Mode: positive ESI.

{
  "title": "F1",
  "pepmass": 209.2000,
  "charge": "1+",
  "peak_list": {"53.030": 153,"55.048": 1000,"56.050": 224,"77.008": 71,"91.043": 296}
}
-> Best ion formula, uncertain: C13H25N2+. This scan alone may not settle the call. Some main peaks are unassigned, so the spectrum may be mixed. RT 1.5 min.

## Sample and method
Species: Antarctic bacteria
Instrument: Agilent QTOF
Medium: ES
Treatment: sodium nitroprusside (SNP)
Dataset: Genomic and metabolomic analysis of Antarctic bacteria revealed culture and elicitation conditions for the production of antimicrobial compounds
Keywords: Metabolome, Antarctic, Bacteria
Repository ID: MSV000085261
